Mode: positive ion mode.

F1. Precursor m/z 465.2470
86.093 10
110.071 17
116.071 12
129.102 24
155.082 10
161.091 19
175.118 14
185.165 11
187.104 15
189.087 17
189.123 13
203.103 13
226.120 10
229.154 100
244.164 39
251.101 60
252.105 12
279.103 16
Fragments with one fitting formula: 129.102 C6H13N2O+. RT 202 s.

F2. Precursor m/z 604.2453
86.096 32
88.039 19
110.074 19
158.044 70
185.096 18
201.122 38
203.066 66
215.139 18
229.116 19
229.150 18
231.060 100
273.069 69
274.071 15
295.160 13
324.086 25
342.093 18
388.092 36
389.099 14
Fragments with one fitting formula: 88.039 C3H6NO2+, 86.096 C5H12N+. Often a marker: 86.096 (leucine or isoleucine immonium); isomers are possible. RT 203 s.

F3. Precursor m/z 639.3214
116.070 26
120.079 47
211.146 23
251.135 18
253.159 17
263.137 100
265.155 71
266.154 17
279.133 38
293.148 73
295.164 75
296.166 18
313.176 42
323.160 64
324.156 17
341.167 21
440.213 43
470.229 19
Best ion formula, uncertain: C30H47N4O11+. Estimated probability 0.71. RT 210 s.
Possible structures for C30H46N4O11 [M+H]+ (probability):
- CC(C)CC(NC(=O)C(NCC(=O)C(O)C(O)C(O)CO)C(C)O)C(=O)NC(Cc1ccccc1)C(=O)N1CCCC1C(=O)O (in silico) (0.11)
- CCC(C)C(NC(=O)C(NCC(=O)C(O)C(O)C(O)CO)C(C)O)C(=O)NC(Cc1ccccc1)C(=O)N1CCCC1C(=O)O (in silico) (0.06)
- other (0.83)
Fragment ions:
- 116.070 C5H10NO2+
- 120.079 C8H10N+
- 253.159 C18H21O+
- 263.137 C14H19N2O3+
- 265.155 C14H21N2O3+
- 266.154 C18H20NO+
- 279.133 C14H19N2O4+
- 293.148 C15H21N2O4+
- 295.164 C15H23N2O4+
- 313.176 C15H25N2O5+
- 323.160 C16H23N2O5+
- 341.167 C11H25N4O8+
- 470.229 C27H34O7+•

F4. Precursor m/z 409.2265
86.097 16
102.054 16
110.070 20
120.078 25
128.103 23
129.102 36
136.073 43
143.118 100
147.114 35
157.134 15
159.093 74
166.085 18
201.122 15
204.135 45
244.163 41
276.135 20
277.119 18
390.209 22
Fragments with one fitting formula: 143.118 C7H15N2O+, 129.102 C6H13N2O+, 102.054 C4H8NO2+. RT 216 s.

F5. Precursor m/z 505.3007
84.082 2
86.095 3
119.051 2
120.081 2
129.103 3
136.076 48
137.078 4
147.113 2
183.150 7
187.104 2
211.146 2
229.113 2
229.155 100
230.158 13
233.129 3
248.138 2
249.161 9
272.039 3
Best ion formula, uncertain: C26H41N4O6+. The call may need more than this one scan. Estimated probability 0.70. RT 225 s.
Fragment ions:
- 136.076 C8H10NO+
- 229.155 C11H21N2O3+

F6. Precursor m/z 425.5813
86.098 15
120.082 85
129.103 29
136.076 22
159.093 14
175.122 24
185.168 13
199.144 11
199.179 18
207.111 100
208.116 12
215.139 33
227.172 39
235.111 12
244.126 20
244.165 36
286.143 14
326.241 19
Fragments with one fitting formula: 136.076 C8H10NO+. Often a marker: 136.076 (tyrosine immonium); isomers are possible. RT 265 s.

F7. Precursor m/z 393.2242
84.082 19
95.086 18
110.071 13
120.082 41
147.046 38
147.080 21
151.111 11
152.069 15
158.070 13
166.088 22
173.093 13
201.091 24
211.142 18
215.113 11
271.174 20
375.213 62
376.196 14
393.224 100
Precursor loses NH3 to 376.196, H2O to 375.213. Fragments with one fitting formula: 158.070 C9H8N3+, 110.071 C5H8N3+, 95.086 C7H11+. Often a marker: 110.071 (histidine immonium); isomers are possible. RT 267 s.

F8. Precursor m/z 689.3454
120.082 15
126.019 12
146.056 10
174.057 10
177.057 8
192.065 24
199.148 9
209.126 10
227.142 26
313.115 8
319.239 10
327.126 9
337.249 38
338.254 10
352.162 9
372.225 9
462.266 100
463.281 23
Fragments with one fitting formula: 126.019 C5H4NO3+. RT 315 s.

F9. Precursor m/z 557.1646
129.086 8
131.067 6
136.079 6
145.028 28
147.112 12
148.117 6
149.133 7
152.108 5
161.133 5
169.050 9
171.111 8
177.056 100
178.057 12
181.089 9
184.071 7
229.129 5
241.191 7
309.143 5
Best ion formula, uncertain: C28H29O12+. This scan alone may not settle the call. RT 318 s.

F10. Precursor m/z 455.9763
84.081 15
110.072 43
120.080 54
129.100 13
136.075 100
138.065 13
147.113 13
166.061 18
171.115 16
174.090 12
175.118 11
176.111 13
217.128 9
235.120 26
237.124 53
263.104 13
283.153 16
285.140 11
Fragments with one fitting formula: 138.065 C6H8N3O+, 120.080 C8H10N+, 84.081 C5H10N+. Often a marker: 120.080 (phenylalanine immonium), 84.081 (lysine or pipecolate immonium); isomers are possible. RT 324 s.

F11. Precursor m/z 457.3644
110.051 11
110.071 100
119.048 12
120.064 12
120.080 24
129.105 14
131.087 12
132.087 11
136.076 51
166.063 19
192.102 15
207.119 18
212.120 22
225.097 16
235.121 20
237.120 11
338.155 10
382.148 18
Fragments with one fitting formula: 136.076 C8H10NO+. Often a marker: 136.076 (tyrosine immonium); isomers are possible. RT 352 s.

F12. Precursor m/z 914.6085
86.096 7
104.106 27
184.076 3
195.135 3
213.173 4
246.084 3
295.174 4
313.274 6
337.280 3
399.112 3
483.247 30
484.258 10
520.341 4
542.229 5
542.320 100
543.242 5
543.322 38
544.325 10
Fragments with one fitting formula: 104.106 C5H14NO+, 86.096 C5H12N+. Often a marker: 104.106 (choline); isomers are possible. RT 389 s.

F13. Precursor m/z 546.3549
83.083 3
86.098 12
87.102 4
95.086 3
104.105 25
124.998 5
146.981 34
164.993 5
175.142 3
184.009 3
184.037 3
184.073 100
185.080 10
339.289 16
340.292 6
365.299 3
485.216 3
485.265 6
Ion C28H53NO7P+, likely [M+H]+ of C28H52NO7P; structure open. Class: Glycerophospholipids. This scan alone may not settle the call. Estimated probability 0.76. RT 404 s.
Fragment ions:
- 184.073 C5H15NO4P+
- 185.080 C9H13O4+
- 339.289 C21H39O3+

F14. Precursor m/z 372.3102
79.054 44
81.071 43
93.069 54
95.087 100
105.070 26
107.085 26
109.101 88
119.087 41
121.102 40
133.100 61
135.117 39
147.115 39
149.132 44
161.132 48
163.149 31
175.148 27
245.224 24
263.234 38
Ion formula C21H42NO4+; adduct and structure open. RT 469 s.

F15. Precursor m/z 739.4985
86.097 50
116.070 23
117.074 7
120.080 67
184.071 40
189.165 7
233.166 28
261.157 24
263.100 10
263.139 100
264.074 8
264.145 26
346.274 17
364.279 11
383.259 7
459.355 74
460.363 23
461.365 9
Fragments with one fitting formula: 120.080 C8H10N+, 116.070 C5H10NO2+, 86.097 C5H12N+. Often a marker: 120.080 (phenylalanine immonium); isomers are possible. RT 476 s.

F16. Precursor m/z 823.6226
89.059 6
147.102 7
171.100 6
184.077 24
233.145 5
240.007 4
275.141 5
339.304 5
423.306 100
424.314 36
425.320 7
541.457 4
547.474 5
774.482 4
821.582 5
Best ion formula, uncertain: C46H88NaO10+. Estimated probability 0.81. RT 558 s.
Fragment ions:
- 339.304 C25H39+
- 423.306 C23H44NaO5+
- 425.320 C32H41+
- 541.457 C34H62NaO3+

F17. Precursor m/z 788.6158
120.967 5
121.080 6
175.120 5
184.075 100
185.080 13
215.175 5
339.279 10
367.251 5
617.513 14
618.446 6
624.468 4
Ion C44H87NO8P+, likely [M+H]+ of C44H86NO8P; structure open. Class: Glycerophospholipids. Estimated probability 0.93. RT 625 s.
Fragment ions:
- 184.075 C12H10NO+
- 618.446 C33H65NO7P+ (C11H22O lost)

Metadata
Organism or sample type: Mus musculus
Instrument: maXis
Extract: methanol-water (7:3)
Material: colon
Method: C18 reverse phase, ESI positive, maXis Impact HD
Treatment: gavage of Taurocholic acid
Background: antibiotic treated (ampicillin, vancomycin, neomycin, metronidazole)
Health: healthy
Dataset: Antibiotic Mice All Tissue
